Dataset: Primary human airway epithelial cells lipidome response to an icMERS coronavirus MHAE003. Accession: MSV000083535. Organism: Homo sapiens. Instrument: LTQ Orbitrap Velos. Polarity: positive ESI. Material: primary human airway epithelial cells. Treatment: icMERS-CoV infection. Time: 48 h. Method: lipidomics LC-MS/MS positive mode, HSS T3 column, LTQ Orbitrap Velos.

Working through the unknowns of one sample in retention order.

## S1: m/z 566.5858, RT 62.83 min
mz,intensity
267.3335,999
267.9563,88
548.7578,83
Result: Best ion formula, uncertain: C37H76NO2+. Much of the strong signal is not assigned to this ion.

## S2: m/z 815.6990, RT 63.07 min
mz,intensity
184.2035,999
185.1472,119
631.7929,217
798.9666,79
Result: Best ion formula, uncertain: C47H96N2O6P+. This scan alone may not settle the call. Much of the strong signal is not assigned to this ion.

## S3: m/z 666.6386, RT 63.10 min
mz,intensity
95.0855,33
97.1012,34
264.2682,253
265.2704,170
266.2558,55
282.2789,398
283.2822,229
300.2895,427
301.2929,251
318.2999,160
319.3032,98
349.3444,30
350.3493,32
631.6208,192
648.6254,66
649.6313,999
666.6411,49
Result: Composition C42H84NO4+; not identified further.

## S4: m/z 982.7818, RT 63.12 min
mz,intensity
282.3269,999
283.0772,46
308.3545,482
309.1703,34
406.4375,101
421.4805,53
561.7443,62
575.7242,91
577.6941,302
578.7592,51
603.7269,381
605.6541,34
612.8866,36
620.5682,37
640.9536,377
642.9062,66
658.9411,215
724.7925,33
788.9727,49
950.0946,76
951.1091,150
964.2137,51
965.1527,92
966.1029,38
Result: Best ion formula, uncertain: C64H104NO6+. This scan alone may not settle the call.

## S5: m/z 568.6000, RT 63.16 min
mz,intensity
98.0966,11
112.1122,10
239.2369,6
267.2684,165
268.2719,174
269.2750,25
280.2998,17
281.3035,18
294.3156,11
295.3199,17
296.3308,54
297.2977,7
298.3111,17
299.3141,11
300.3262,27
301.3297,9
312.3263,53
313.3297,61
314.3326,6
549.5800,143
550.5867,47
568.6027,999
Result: Likely inorganic or metal-containing ion. This scan alone may not settle the call.

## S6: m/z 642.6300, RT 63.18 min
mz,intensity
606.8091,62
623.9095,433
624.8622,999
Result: Composition C40H82NO4+; not identified further. The selected precursor is its M+2 isotope peak.

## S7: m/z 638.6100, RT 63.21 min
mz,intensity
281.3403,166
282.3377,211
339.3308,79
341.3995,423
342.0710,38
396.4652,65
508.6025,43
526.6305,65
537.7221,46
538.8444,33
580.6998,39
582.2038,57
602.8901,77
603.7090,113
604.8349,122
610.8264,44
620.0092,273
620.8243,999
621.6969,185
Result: Likely inorganic or metal-containing ion.

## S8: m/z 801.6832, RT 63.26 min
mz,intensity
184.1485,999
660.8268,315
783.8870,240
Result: Best ion formula, uncertain: C46H94N2O6P+. Much of the strong signal is not assigned to this ion.

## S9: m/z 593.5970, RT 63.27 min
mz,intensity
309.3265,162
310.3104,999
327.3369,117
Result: [M+H]+ of C38H76N2O2; probably CCCCCCCCCCCCCCCCCC(=O)NCCNC(=O)CCCCCCCCCCCCCCCCC or a near isomer. Likely class: Fatty Acyls.
Possible structures for C38H76N2O2 [M+H]+ (probability): 0.75 CCCCCCCCCCCCCCCCCC(=O)NCCNC(=O)CCCCCCCCCCCCCCCCC; 0.25 not listed
Annotated peaks: 309.3265 C20H41N2+; 310.3104 C20H40NO+; 327.3369 C20H43N2O+

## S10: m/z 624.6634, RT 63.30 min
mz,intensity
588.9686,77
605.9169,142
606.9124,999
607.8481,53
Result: Best ion formula, uncertain: C41H86NO2+. This scan alone may not settle the call.

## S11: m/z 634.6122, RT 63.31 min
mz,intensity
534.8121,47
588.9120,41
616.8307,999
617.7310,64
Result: Composition C41H80NO3+; not identified further. This scan alone may not settle the call. Much of the strong signal is not assigned to this ion.

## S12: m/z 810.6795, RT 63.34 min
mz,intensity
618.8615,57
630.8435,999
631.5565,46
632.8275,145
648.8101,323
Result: Composition C48H92NO8+; not identified further. This scan alone may not settle the call. Much of the strong signal is not assigned to this ion.

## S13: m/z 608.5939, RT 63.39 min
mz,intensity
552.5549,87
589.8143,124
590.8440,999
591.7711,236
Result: Likely inorganic or metal-containing ion.

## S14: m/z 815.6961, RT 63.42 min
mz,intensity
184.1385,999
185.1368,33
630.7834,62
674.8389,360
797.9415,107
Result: Best ion formula, uncertain: C47H96N2O6P+. This scan alone may not settle the call.

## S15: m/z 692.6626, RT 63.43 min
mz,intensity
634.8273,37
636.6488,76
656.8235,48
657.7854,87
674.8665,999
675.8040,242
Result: Likely inorganic or metal-containing ion.

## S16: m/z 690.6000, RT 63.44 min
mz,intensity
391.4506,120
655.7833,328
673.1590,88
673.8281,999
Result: Composition C43H80NO5+; not identified further. This scan alone may not settle the call. Much of the strong signal is not assigned to this ion.
